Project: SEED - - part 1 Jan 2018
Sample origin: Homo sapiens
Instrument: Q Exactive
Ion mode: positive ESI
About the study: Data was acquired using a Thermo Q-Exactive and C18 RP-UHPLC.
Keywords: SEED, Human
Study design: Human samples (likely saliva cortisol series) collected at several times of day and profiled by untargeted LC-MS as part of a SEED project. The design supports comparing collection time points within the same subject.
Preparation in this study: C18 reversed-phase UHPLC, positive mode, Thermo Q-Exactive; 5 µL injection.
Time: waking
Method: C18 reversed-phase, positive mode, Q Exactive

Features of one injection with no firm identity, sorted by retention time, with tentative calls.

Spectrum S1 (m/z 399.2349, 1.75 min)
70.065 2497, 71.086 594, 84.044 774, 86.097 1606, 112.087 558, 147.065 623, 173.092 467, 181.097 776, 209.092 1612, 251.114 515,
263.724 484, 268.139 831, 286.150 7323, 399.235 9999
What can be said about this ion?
Tentatively Pyroglutamylisoleucylarginine, CCC(C)C(NC(=O)C1CCC(=O)N1)C(=O)NC(CCCN=C(N)N)C(=O)O or a related isomer (C17H30N6O5, [M+H]+). Confidence 0.59.
Fragment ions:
  399.235 C17H31N6O5+ precursor
  286.150 C11H20N5O4+
  268.139 C11H18N5O3+
  251.114 C11H15N4O3+
  209.092 C10H13N2O3+
  181.097 C9H13N2O2+
  173.092 C7H13N2O3+
  147.065 C6H11O4+
  112.087 C5H10N3+
  86.097 C5H12N+
  84.044 C4H6NO+
  71.086 C5H11+
  70.065 C4H8N+

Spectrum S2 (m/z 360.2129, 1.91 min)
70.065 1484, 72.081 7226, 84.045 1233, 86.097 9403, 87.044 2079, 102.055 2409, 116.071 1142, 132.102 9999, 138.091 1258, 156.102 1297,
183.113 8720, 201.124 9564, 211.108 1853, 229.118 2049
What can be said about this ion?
Tentatively Glu-Val-Leu, CC(C)CC(NC(=O)C(NC(=O)C(N)CCC(=O)O)C(C)C)C(=O)O or a related isomer (C16H29N3O6, [M+H]+). Likely class: Carboxylic acids and derivatives. Confidence 0.52.
Fragment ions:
  229.118 C10H17N2O4+
  211.108 C10H15N2O3+
  201.124 C9H17N2O3+
  183.113 C9H15N2O2+
  156.102 C8H14NO2+
  138.091 C8H12NO+
  132.102 C6H14NO2+
  116.071 C5H10NO2+
  102.055 C4H8NO2+
  87.044 C4H7O2+
  86.097 C5H12N+
  84.045 C4H6NO+
  72.081 C4H10N+
  70.065 C4H8N+
Ranked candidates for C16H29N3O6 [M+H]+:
  Glu-Val-Leu, CC(C)CC(NC(=O)C(NC(=O)C(N)CCC(=O)O)C(C)C)C(=O)O: 0.36
  Glu-Val-Ile, CCC(C)C(NC(=O)C(NC(=O)C(N)CCC(=O)O)C(C)C)C(=O)O: 0.05
  none of these: 0.59

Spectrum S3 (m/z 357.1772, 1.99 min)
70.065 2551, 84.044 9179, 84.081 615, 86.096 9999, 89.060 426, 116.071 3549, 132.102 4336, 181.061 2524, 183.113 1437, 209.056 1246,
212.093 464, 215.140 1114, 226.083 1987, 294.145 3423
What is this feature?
Ion C15H25N4O6+, likely [M+H]+ of C15H24N4O6; structure open. Confidence 0.83.
Fragment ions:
  294.145 C14H20N3O4+
  226.083 C9H12N3O4+
  215.140 C10H19N2O3+
  209.056 C9H9N2O4+
  183.113 C9H15N2O2+
  181.061 C8H9N2O3+
  132.102 C6H14NO2+
  116.071 C5H10NO2+
  89.060 C4H9O2+
  86.096 C5H12N+
  84.081 C5H10N+
  84.044 C4H6NO+
  70.065 C4H8N+
Ranked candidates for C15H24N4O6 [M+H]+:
  CCC(C)C(NC(=O)C(CC(N)=O)NC(=O)C1CCC(=O)N1)C(=O)O (in silico): 0.12
  none of these: 0.88

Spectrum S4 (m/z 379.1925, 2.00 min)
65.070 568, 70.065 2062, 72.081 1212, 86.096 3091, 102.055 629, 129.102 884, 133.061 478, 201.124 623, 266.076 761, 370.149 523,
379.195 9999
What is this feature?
Low-mass fragments fit 129.102 C6H13N2O+, 102.055 C4H8NO2+, 86.096 C5H12N+, 72.081 C4H10N+, 70.065 C4H8N+. Commonly read as 86.096 (leucine or isoleucine immonium), 70.065 (proline immonium), though other structures fit. No formula scored well. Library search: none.

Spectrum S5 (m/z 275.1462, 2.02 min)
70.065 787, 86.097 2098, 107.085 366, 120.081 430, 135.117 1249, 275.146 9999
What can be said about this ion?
Low-mass fragments fit 135.117 C10H15+, 120.081 C8H10N+, 107.085 C8H11+, 86.097 C5H12N+, 70.065 C4H8N+. Commonly read as 120.081 (phenylalanine immonium), 86.097 (leucine or isoleucine immonium), 70.065 (proline immonium), though other structures fit. No formula scored well. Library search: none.

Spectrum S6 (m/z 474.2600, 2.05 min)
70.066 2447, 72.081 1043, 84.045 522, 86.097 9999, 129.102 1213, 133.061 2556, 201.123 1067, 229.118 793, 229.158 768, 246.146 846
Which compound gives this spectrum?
Formula candidates: C25H36N3O6+ (score 0.55, explains 100%). Top candidate: [M+H]+ of C25H35N3O6. Assuming C25H36N3O6+: peaks explained: 246.146 C10H20N3O4+, 229.158 C16H21O+, 229.118 C10H17N2O4+, 201.123 C9H17N2O3+, 133.061 C4H9N2O3+, 129.102 C6H13N2O+, 86.097 C5H12N+, 84.045 C4H6NO+, 72.081 C4H10N+, 70.066 C4H8N+. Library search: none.

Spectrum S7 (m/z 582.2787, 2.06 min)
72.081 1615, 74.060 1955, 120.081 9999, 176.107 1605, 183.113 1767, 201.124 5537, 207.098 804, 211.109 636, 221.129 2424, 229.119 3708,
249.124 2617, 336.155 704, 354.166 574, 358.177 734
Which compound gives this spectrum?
Low-mass fragments fit 120.081 C8H10N+, 74.060 C3H8NO+, 72.081 C4H10N+. Commonly read as 120.081 (phenylalanine immonium), though other structures fit. No formula scored well. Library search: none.

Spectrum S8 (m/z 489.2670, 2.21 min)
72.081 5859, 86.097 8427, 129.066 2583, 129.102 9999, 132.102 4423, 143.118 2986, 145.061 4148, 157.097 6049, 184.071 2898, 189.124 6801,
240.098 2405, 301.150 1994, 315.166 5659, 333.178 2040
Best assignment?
Low-mass fragments fit 157.097 C7H13N2O2+, 145.061 C5H9N2O3+, 143.118 C7H15N2O+, 132.102 C6H14NO2+, 129.102 C6H13N2O+, 129.066 C5H9N2O2+, 86.097 C5H12N+, 72.081 C4H10N+. Formula candidates: C20H37N6O8+ (score 0.08, explains 100%). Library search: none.
